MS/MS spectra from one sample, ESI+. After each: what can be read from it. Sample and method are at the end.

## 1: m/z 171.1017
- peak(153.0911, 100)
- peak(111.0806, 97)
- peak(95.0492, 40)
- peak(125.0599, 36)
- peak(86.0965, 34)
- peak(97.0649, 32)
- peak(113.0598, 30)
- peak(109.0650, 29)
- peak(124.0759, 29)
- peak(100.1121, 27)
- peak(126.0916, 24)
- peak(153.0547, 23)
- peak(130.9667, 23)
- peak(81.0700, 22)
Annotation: Precursor loses H2O to 153.0911, C2H6O to 125.0599, C2H4O2 to 111.0806. Small ions: 153.0911 C9H13O2+, 126.0916 C7H12NO+, 125.0599 C7H9O2+, 124.0759 C7H10NO+, 113.0598 C6H9O2+, 111.0806 C7H11O+, 109.0650 C7H9O+, 97.0649 C6H9O+, 95.0492 C6H7O+, 81.0700 C6H9+. tR 0.6 min.

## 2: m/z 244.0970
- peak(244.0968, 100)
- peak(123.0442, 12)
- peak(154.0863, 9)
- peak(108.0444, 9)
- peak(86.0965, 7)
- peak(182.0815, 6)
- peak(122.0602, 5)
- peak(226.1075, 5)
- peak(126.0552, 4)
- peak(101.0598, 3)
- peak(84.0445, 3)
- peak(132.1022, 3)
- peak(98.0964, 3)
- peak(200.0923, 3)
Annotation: Likely formula C14H13NO3 ([M+H]+, ion C14H14NO3+). tR 0.6 min.

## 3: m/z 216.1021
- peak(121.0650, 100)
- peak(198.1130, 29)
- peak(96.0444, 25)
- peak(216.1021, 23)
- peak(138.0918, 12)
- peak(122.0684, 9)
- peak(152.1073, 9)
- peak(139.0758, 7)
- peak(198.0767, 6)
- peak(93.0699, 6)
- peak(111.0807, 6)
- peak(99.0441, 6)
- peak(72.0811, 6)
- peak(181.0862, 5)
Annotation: Best ion formula, uncertain: C13H14NO2+. Estimated probability 0.57. tR 0.8 min.
Peaks: 93.0699 = C7H9+; 96.0444 = C5H6NO+; 99.0441 = C5H7O2+; 111.0807 = C7H11O+; 121.0650 = C8H9O+ (C5H5NO lost); 139.0758 = C8H11O2+ (C5H3N lost); 216.1021 = precursor

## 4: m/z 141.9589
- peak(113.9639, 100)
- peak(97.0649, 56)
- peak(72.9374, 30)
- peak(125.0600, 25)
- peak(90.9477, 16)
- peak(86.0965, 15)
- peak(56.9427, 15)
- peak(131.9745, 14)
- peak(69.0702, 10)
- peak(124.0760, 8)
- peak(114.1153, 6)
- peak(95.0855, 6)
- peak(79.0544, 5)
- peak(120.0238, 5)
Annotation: Reads as iron adduct ion (FeC3H4NO2+). This scan alone may not settle the call. Estimated probability 0.95. tR 0.5 min.

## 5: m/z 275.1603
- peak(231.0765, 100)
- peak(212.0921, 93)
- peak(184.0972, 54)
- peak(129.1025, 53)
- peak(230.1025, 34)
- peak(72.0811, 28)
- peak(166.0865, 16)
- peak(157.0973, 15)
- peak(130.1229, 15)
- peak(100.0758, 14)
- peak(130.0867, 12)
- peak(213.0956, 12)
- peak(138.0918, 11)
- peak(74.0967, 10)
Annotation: Best ion formula, uncertain: C12H23N2O5+. Estimated probability 0.86. tR 0.8 min.
Peaks: 72.0811 = C4H10N+; 74.0967 = C4H12N+; 100.0758 = C5H10NO+; 129.1025 = C6H13N2O+; 130.0867 = C6H12NO2+; 130.1229 = C7H16NO+; 138.0918 = C8H12NO+; 157.0973 = C7H13N2O2+; 166.0865 = C9H12NO2+; 184.0972 = C9H14NO3+ (C3H9NO2 lost); 212.0921 = C10H14NO4+ (C2H9NO lost); 230.1025 = C10H16NO5+ (C2H7N lost)

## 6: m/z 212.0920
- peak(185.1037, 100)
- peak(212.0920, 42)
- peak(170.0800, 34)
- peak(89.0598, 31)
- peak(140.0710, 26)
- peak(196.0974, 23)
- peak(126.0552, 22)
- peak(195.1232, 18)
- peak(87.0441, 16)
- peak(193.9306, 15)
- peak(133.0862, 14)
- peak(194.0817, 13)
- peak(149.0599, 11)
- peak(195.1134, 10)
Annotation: Best ion formula, uncertain: C10H14NO4+. tR 0.6 min.

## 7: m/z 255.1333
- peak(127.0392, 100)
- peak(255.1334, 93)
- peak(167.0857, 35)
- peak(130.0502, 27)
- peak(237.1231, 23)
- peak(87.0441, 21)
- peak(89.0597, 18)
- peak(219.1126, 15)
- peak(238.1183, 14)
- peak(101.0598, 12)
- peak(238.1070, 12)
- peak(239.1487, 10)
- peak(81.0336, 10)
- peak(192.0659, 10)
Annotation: Best ion formula, uncertain: C12H19N2O4+. Class: Carboxylic acids and derivatives. This scan alone may not settle the call. Estimated probability 0.90. tR 0.6 min.
Peaks: 81.0336 = C5H5O+; 87.0441 = C4H7O2+; 89.0597 = C4H9O2+; 101.0598 = C5H9O2+; 127.0392 = C6H7O3+; 130.0502 = C5H8NO3+; 192.0659 = C10H10NO3+ (C2H9NO lost); 219.1126 = C12H15N2O2+ (2 H2O lost); 237.1231 = C12H17N2O3+ (H2O lost); 238.1070 = C12H16NO4+ (NH3 lost); 255.1334 = precursor

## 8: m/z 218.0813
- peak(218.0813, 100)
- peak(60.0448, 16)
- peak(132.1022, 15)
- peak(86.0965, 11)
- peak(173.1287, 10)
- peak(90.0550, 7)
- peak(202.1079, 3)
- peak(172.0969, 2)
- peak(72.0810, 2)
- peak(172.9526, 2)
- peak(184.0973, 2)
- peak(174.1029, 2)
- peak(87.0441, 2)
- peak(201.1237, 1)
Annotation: Ion formula C12H12NO3+; adduct and structure open. This ion alone may not settle the call. tR 0.6 min.

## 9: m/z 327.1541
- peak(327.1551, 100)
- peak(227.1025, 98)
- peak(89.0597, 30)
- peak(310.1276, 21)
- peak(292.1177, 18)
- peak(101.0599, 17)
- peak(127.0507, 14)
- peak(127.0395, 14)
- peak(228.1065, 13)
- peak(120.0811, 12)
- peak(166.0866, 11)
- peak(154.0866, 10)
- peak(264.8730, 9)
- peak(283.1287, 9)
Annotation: Best ion formula, uncertain: C15H23N2O6+. Estimated probability 0.78. tR 0.7 min.
Peaks: 89.0597 = C4H9O2+; 101.0599 = C5H9O2+; 120.0811 = C8H10N+; 127.0395 = C6H7O3+; 127.0507 = C5H7N2O2+; 154.0866 = C8H12NO2+; 166.0866 = C9H12NO2+; 227.1025 = C10H15N2O4+; 283.1287 = C13H19N2O5+ (C2H4O lost); 292.1177 = C15H18NO5+ (H2O + NH3 lost); 327.1551 = precursor

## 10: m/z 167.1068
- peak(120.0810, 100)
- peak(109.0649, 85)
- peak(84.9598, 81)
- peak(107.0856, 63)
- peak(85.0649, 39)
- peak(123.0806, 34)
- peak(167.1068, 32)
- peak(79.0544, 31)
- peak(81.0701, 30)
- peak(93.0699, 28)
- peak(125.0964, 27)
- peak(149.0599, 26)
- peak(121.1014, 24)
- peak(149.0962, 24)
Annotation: Precursor loses H2O to 149.0962, C2H2O to 125.0964, CH2O2 to 121.1014, C2H4O2 to 107.0856. Small ions: 149.0962 C10H13O+, 125.0964 C8H13O+, 123.0806 C8H11O+, 121.1014 C9H13+, 120.0810 C8H10N+, 109.0649 C7H9O+, 107.0856 C8H11+, 93.0699 C7H9+, 85.0649 C5H9O+, 81.0701 C6H9+, 79.0544 C6H7+. Commonly read as 120.0810 (phenylalanine immonium), though other structures fit. tR 0.7 min.

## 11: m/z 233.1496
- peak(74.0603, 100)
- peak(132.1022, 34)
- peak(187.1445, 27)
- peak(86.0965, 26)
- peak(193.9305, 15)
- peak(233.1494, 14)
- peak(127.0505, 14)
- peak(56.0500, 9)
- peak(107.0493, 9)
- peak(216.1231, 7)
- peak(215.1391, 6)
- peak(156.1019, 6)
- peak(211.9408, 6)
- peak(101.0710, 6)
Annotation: Likely formula C10H20N2O4 ([M+H]+, ion C10H21N2O4+). Class: Carboxylic acids and derivatives. Estimated probability 0.94. tR 0.5 min.
Chance of each structure for C10H20N2O4 [M+H]+: Threonylleucine, CC(C)CC(NC(=O)C(N)C(C)O)C(=O)O, p=30%; Thr-Ile, CCC(C)C(NC(=O)C(N)C(C)O)C(=O)O, p=10%; something else, p=60%
Peaks: 56.0500 = C3H6N+; 74.0603 = C3H8NO+; 86.0965 = C5H12N+; 101.0710 = C4H9N2O+; 107.0493 = C7H7O+; 127.0505 = C5H7N2O2+; 132.1022 = C6H14NO2+; 156.1019 = C8H14NO2+ (C2H7NO2 lost); 187.1445 = C9H19N2O2+ (CH2O2 lost); 215.1391 = C10H19N2O3+ (H2O lost); 216.1231 = C10H18NO4+ (NH3 lost); 233.1494 = precursor

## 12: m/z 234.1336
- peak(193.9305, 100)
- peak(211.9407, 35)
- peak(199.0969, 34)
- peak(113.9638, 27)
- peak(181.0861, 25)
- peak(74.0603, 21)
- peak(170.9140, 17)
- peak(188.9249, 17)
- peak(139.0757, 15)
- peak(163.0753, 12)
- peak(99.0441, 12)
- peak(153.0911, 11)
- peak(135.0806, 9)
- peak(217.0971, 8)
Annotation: Ion formula C10H20NO5+; adduct and structure open. Some main peaks are unassigned, so the spectrum may be mixed. tR 0.8 min.

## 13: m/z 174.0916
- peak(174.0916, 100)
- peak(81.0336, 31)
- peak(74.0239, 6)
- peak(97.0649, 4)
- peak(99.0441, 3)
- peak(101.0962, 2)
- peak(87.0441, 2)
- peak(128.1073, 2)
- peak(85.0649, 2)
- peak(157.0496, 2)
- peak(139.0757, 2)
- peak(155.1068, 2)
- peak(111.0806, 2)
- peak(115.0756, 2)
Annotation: Best ion formula, uncertain: C11H12NO+. This scan alone may not settle the call. Estimated probability 0.89. tR 0.6 min.
Peaks: 81.0336 = C5H5O+ (C6H7N lost); 85.0649 = C5H9O+ (C6H3N lost); 97.0649 = C6H9O+ (C5H3N lost); 174.0916 = precursor

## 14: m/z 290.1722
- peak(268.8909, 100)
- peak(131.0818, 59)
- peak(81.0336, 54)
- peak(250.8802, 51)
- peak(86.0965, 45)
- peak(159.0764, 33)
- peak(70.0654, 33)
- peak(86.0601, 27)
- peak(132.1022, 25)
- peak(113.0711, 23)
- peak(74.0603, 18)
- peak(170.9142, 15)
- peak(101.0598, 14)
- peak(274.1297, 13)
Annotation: Likely formula C12H23N3O5 ([M+H]+, ion C12H24N3O5+). Estimated probability 0.94. tR 0.7 min.
Peaks: 70.0654 = C4H8N+; 74.0603 = C3H8NO+; 81.0336 = C5H5O+; 86.0601 = C4H8NO+; 86.0965 = C5H12N+; 101.0598 = C5H9O2+; 113.0711 = C5H9N2O+; 131.0818 = C5H11N2O2+; 132.1022 = C6H14NO2+; 159.0764 = C6H11N2O3+

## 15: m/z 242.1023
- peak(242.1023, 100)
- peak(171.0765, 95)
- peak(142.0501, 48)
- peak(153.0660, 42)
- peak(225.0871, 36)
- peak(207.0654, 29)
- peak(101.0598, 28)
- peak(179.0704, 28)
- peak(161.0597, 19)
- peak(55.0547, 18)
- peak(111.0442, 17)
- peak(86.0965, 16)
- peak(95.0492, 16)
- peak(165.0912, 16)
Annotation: Best ion formula, uncertain: C11H16NO5+. Estimated probability 0.63. tR 0.8 min.
Peaks: 55.0547 = C4H7+; 86.0965 = C5H12N+; 95.0492 = C6H7O+; 101.0598 = C5H9O2+; 111.0442 = C6H7O2+; 142.0501 = C6H8NO3+; 161.0597 = C10H9O2+ (CH7NO3 lost); 165.0912 = C10H13O2+ (CH3NO3 lost); 179.0704 = C10H11O3+ (CH5NO2 lost); 207.0654 = C11H11O4+ (H2O + NH3 lost); 242.1023 = precursor

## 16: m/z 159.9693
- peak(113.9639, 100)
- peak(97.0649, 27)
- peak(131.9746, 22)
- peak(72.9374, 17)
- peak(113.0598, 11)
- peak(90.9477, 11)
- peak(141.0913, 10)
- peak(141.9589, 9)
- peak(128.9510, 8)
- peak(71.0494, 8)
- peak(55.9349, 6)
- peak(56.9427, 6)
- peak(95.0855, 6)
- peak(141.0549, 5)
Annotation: Likely inorganic or metal-containing ion. Estimated probability 0.80. tR 0.8 min.

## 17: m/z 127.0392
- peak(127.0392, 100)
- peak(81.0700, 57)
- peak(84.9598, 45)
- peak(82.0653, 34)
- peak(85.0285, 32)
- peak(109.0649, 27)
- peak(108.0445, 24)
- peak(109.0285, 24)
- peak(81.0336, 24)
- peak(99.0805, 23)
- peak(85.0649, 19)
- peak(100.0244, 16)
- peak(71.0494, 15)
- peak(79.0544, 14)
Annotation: Best ion formula, uncertain: C6H7O3+. This scan alone may not settle the call. tR 0.8 min.

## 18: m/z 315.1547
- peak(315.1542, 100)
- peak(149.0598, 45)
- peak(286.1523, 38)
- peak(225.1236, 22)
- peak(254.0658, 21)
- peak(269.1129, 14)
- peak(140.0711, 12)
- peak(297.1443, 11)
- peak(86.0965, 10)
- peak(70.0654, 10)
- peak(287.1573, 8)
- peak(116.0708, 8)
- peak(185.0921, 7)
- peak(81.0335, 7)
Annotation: Likely formula C14H19NO6 ([M+NH4]+, ion C14H23N2O6+). This scan alone may not settle the call. Estimated probability 0.72. tR 0.7 min.
Peaks: 70.0654 = C4H8N+; 81.0335 = C5H5O+; 86.0965 = C5H12N+; 116.0708 = C5H10NO2+; 140.0711 = C7H10NO2+; 149.0598 = C9H9O2+; 185.0921 = C8H13N2O3+; 225.1236 = C11H17N2O3+ (C3H6O3 lost); 269.1129 = C12H17N2O5+ (C2H6O lost); 286.1523 = C13H22N2O5+•; 297.1443 = C14H21N2O5+ (H2O lost); 315.1542 = precursor

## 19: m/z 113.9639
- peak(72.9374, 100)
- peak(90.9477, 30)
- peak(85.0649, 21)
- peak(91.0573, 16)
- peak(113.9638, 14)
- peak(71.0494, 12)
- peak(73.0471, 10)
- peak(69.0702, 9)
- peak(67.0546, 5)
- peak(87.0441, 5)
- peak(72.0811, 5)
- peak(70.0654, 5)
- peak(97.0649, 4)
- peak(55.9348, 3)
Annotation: Reads as iron adduct ion (FeC2H4NO+). Estimated probability 0.97. tR 0.7 min.

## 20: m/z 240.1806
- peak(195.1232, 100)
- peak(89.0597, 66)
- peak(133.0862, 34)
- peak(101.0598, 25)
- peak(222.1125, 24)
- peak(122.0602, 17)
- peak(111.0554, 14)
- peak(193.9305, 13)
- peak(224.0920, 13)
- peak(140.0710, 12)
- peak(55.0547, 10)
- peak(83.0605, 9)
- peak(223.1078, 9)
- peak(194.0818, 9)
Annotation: Best ion formula, uncertain: C10H26NO5+. Estimated probability 0.60. tR 0.5 min.
Chance of each structure for C10H22O5 [M+NH4]+: 3,6,9,12-Tetraoxatetradecan-1-ol, CCOCCOCCOCCOCCO, p=11%; something else, p=89%
Peaks: 55.0547 = C4H7+; 89.0597 = C4H9O2+; 101.0598 = C5H9O2+; 195.1232 = C8H19O5+ (C2H7N lost)

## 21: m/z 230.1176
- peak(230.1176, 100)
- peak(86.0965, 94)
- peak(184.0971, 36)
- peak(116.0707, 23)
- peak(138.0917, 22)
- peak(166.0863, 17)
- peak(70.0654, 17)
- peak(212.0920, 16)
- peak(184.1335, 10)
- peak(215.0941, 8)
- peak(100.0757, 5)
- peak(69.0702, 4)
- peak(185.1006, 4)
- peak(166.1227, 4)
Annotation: Likely formula C14H15NO2 ([M+H]+, ion C14H16NO2+). tR 0.8 min.

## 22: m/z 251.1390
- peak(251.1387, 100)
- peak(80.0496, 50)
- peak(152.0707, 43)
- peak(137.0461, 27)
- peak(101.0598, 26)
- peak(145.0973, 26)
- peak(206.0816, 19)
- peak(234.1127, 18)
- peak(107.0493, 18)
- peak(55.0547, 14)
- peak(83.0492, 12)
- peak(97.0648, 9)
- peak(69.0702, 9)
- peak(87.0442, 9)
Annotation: Best ion formula, uncertain: C13H19N2O3+. Estimated probability 0.83. tR 0.7 min.
Peaks: 55.0547 = C4H7+; 69.0702 = C5H9+; 80.0496 = C5H6N+; 83.0492 = C5H7O+; 87.0442 = C4H7O2+; 97.0648 = C6H9O+; 101.0598 = C5H9O2+; 107.0493 = C7H7O+; 145.0973 = C6H13N2O2+; 152.0707 = C8H10NO2+ (C5H9NO lost); 206.0816 = C11H12NO3+ (C2H7N lost); 234.1127 = C13H16NO3+ (NH3 lost); 251.1387 = precursor

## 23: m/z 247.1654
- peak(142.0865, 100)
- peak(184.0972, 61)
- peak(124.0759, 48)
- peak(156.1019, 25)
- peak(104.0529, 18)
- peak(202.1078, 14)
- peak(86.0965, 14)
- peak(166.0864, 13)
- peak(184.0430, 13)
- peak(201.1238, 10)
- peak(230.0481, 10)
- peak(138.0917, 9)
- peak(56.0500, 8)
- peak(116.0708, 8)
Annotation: Best ion formula, uncertain: C11H23N2O4+. Estimated probability 0.78. tR 0.6 min.
Peaks: 56.0500 = C3H6N+; 86.0965 = C5H12N+; 116.0708 = C5H10NO2+; 124.0759 = C7H10NO+; 138.0917 = C8H12NO+; 142.0865 = C7H12NO2+; 156.1019 = C8H14NO2+ (C3H9NO2 lost); 166.0864 = C9H12NO2+ (C2H11NO2 lost); 184.0972 = C9H14NO3+ (C2H9NO lost); 201.1238 = C9H17N2O3+ (C2H6O lost); 202.1078 = C9H16NO4+ (C2H7N lost)

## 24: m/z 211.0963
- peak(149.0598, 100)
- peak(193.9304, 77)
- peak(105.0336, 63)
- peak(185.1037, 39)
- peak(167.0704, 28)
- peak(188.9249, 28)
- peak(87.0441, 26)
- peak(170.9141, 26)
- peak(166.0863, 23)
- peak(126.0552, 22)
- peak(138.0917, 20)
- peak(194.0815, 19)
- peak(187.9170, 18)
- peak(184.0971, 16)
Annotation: Ion formula C11H15O4+; adduct and structure open. This scan alone may not settle the call. Some main peaks are unassigned, so the spectrum may be mixed. tR 0.7 min.

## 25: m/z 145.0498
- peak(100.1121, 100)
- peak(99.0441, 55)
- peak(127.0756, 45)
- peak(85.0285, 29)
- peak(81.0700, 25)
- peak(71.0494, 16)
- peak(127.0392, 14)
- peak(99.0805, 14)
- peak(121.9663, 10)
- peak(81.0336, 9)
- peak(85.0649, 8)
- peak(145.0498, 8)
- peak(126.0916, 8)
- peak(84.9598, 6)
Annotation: Best ion formula, uncertain: C6H9O4+. Some main peaks are unassigned, so the spectrum may be mixed. tR 0.7 min.

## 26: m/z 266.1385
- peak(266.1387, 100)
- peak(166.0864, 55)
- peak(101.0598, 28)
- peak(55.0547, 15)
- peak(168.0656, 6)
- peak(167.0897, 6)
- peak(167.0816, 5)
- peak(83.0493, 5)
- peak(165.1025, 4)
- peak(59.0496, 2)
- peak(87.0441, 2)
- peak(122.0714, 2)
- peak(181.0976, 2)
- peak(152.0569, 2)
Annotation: Best ion formula, uncertain: C14H20NO4+. Estimated probability 0.83. tR 0.6 min.
Peaks: 55.0547 = C4H7+; 59.0496 = C3H7O+; 83.0493 = C5H7O+; 87.0441 = C4H7O2+; 101.0598 = C5H9O2+; 166.0864 = C9H12NO2+; 168.0656 = C8H10NO3+ (C6H10O lost); 266.1387 = precursor

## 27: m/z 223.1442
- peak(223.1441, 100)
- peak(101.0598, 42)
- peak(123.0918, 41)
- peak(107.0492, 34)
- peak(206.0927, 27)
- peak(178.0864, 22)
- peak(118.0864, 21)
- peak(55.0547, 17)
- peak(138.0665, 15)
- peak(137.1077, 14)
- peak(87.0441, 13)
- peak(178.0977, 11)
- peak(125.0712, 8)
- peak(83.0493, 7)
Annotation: Best ion formula, uncertain: C12H19N2O2+. Estimated probability 0.87. tR 0.6 min.
Peaks: 55.0547 = C4H7+; 83.0493 = C5H7O+; 87.0441 = C4H7O2+; 101.0598 = C5H9O2+; 107.0492 = C7H7O+; 118.0864 = C5H12NO2+; 123.0918 = C7H11N2+; 125.0712 = C6H9N2O+ (C6H10O lost); 137.1077 = C8H13N2+ (C4H6O2 lost); 178.0864 = C10H12NO2+ (C2H7N lost); 223.1441 = precursor

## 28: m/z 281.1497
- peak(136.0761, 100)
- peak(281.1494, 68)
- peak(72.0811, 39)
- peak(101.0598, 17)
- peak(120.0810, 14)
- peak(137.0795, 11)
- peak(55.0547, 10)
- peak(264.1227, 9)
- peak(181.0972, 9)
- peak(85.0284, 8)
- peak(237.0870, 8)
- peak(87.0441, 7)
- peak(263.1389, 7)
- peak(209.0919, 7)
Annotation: Likely Tyrosyl-Valine, CC(C)C(NC(=O)C(N)Cc1ccc(O)cc1)C(=O)O or a close isomer (C14H20N2O4, [M+H]+). Class: Carboxylic acids and derivatives. Estimated probability 0.79. tR 0.6 min.
Chance of each structure for C14H20N2O4 [M+H]+: Tyrosyl-Valine, CC(C)C(NC(=O)C(N)Cc1ccc(O)cc1)C(=O)O, p=43%; something else, p=57%
Peaks: 55.0547 = C4H7+; 72.0811 = C4H10N+; 85.0284 = C4H5O2+; 87.0441 = C4H7O2+; 101.0598 = C5H9O2+; 120.0810 = C8H10N+; 136.0761 = C8H10NO+; 181.0972 = C9H13N2O2+; 209.0919 = C10H13N2O3+ (C4H8O lost); 237.0870 = C11H13N2O4+ (C3H8 lost); 263.1389 = C14H19N2O3+ (H2O lost); 264.1227 = C14H18NO4+ (NH3 lost); 281.1494 = precursor

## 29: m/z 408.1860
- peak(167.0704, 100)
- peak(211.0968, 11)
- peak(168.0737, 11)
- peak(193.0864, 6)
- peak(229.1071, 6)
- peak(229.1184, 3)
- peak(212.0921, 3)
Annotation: Tentatively COc1cc(CC(O)CO)cc(OC)c1OC1OC(CO)C(O)C(O)C1O or a related isomer (C17H26O10, [M+NH4]+). Estimated probability 0.53. tR 0.8 min.
Chance of each structure for C17H26O10 [M+NH4]+: COc1cc(CC(O)CO)cc(OC)c1OC1OC(CO)C(O)C(O)C1O, p=53%; Todatriol glucoside, COc1cc(CC(O)COC2OC(CO)C(O)C(O)C2O)cc(O)c1OC, p=10%; COc1cc(CC(O)COC2OC(CO)C(O)C(O)C2O)cc(OC)c1O, p=6%; something else, p=31%
Peaks: 167.0704 = C9H11O3+; 193.0864 = C11H13O3+; 211.0968 = C11H15O4+; 229.1071 = C11H17O5+

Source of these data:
Organism: Homo sapiens
Instrument: Q Exactive
Study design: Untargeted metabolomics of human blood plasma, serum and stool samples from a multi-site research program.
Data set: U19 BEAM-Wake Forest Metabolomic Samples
